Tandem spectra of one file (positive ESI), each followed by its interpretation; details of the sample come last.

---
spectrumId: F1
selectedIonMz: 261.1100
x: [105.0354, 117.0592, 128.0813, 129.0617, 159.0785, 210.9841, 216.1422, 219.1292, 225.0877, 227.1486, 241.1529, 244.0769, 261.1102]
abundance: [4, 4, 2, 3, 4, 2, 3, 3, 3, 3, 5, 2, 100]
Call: Ion formula probably C13H18NaO4+. Another ion of the same compound would help confirm this. Retention 2.6 min.

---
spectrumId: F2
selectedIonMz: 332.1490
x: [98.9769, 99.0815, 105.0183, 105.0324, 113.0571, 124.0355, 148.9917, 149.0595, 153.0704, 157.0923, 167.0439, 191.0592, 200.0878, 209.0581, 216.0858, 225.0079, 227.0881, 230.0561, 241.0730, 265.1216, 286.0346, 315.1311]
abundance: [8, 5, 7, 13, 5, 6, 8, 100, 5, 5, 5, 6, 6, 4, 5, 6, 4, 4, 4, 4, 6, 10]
ion: [null, "C6H11O+", "C3H5O4+", "C7H5O+", null, null, null, "C9H9O2+", "C12H9+", null, null, null, null, null, "C9H14NO5+", null, null, null, null, null, null, null]
Call: Ion formula probably C18H22NO5+. Retention 2.4 min.

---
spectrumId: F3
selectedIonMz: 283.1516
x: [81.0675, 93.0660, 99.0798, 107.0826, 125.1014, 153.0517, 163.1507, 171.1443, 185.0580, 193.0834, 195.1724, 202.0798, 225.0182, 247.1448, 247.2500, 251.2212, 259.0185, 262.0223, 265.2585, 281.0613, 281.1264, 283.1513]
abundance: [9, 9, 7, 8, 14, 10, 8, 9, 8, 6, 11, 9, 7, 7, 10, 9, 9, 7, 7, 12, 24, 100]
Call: Ion formula probably C15H23O5+. This scan alone may not settle the call. Retention 2.4 min.

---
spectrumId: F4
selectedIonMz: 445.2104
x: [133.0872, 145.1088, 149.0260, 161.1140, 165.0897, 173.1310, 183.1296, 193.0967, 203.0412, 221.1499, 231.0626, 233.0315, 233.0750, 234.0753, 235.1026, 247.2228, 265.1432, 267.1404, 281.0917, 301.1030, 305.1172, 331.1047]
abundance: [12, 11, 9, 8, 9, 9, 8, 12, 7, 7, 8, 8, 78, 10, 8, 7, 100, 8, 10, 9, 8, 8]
ion: ["C6H13O3+", null, null, null, "C10H13O2+", "C13H17+", null, null, "C4H11O9+", null, null, "C8H9O8+", null, null, null, null, "C15H21O4+", "C18H19O2+", null, null, null, "C14H19O9+"]
Call: Likely formula C21H32O10 ([M+H]+, ion C21H33O10+). This scan alone may not settle the call. Retention 2.5 min.
Ranked candidates for C21H32O10 [M+H]+: 0.35 dihydrophaseic acid 4-O-glucoside, CC(C=CC1(O)C2(C)COC1(C)CC(OC1OC(CO)C(O)C(O)C1O)C2)=CC(=O)O | 0.65 something else

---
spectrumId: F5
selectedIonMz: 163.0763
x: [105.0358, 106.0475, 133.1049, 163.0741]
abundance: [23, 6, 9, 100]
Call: Composition C10H11O2+; not identified further. This scan alone may not settle the call. Retention 2.5 min.

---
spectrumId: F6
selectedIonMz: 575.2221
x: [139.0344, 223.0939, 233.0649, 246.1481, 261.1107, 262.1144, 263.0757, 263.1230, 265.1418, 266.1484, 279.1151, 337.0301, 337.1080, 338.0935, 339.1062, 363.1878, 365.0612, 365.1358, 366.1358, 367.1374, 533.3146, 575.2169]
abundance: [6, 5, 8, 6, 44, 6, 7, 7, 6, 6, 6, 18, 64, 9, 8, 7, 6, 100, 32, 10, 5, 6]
ion: [null, "C10H16NaO4+", null, null, null, null, null, "C13H20NaO4+", null, null, null, "C16H10NaO7+", null, null, null, null, "C18H14NaO7+", null, null, null, null, null]
Call: Likely formula C31H36O9 ([M+Na]+, ion C31H36NaO9+). This scan alone may not settle the call. Retention 2.5 min.

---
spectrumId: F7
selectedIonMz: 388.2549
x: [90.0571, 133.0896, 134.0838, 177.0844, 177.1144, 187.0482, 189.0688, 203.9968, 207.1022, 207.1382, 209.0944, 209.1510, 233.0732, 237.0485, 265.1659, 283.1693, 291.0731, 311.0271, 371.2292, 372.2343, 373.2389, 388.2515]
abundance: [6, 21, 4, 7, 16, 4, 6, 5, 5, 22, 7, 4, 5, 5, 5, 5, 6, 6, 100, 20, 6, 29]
ion: [null, null, null, null, null, null, null, null, "C12H15O3+", "C13H19O2+", null, null, null, null, null, null, null, null, "C16H35O9+", null, null, "precursor"]
Call: Ion formula probably C16H38NO9+. Another ion of the same compound would help confirm this. Retention 2.5 min.

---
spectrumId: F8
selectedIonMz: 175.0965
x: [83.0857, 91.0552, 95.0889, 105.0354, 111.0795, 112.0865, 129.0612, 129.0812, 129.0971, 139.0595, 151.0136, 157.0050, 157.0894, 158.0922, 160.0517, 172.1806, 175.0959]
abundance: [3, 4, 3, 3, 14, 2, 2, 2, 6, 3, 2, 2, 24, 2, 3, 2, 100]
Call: Likely formula C8H14O4 ([M+H]+, ion C8H15O4+). Retention 2.6 min.

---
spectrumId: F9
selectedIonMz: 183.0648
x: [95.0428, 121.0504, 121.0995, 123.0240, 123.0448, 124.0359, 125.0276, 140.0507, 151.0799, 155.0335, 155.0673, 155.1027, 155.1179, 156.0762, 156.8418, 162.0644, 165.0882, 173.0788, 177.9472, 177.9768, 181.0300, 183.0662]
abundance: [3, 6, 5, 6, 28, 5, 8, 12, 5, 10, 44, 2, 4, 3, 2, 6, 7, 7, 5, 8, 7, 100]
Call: Likely formula C9H10O4 ([M+H]+, ion C9H11O4+). Retention 2.6 min.

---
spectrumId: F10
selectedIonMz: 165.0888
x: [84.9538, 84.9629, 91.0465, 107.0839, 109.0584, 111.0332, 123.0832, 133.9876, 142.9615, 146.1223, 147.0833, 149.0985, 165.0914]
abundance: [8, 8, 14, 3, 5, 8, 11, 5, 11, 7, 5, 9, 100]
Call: Ion formula probably C10H13O2+. This scan alone may not settle the call. Retention 2.5 min.

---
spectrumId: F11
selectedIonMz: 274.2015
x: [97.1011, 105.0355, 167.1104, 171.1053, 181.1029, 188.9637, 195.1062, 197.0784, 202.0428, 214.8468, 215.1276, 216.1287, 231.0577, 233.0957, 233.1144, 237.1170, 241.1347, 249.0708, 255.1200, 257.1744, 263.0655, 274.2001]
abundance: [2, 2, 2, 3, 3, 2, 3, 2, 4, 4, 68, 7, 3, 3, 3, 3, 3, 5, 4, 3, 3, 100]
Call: Formula candidates: C14H28NO4+ (32% of fragment height). Neutral losses: C3H9N to 215.1276. Retention 2.6 min.

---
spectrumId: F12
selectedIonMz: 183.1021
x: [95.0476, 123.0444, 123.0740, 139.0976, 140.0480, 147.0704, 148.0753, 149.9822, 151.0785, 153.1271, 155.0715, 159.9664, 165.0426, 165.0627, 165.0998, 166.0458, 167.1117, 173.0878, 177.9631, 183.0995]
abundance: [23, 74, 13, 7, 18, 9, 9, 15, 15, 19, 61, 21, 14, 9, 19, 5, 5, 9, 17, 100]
ion: ["C6H7O+", "C7H7O2+", null, null, null, null, null, null, null, null, "C8H11O3+", null, null, null, null, null, null, null, null, "precursor"]
Call: Ion formula probably C10H15O3+. Retention 2.6 min.
Ranked candidates for C10H14O3 [M+H]+: 0.30 2-Ethoxy-4-(methoxymethyl)phenol, CCOc1cc(COC)ccc1O | 0.03 2-ethoxy-1,4-dimethoxybenzene, CCOc1cc(OC)ccc1OC | 0.67 something else

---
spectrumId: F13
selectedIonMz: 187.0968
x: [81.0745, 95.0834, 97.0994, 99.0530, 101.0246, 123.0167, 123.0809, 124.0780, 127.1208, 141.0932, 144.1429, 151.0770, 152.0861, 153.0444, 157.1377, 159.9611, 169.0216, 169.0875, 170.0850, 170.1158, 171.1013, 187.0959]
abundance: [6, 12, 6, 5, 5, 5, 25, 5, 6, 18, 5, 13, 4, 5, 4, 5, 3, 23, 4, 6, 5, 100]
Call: Likely formula C9H14O4 ([M+H]+, ion C9H15O4+). Retention 2.4 min.

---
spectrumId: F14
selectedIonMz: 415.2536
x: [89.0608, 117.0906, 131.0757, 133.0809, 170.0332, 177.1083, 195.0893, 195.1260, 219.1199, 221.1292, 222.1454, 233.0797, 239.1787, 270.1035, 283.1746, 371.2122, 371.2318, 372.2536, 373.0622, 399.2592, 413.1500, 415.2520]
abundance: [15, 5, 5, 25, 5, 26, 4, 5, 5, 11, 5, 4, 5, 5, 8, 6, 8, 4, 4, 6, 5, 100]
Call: Composition C18H39O10+; not identified further. This scan alone may not settle the call. Retention 2.6 min.

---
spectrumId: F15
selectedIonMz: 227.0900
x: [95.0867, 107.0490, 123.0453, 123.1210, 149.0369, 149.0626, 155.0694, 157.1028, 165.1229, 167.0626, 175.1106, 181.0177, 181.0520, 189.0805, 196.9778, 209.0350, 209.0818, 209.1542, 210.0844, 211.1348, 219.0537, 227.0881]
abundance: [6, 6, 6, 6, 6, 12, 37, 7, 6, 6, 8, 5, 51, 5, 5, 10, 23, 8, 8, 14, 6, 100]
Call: Neutral losses: H2O to 209.0818. Small ions: 95.0867 C7H11+. Retention 2.4 min.

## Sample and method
Source: Homo sapiens
Mass spectrometer: maXis
Material: skin swab
Treatment: decomposition of donor body outdoors
Method: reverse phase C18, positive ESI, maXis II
Clinical group: deceased
Extract: 80% methanol
Study: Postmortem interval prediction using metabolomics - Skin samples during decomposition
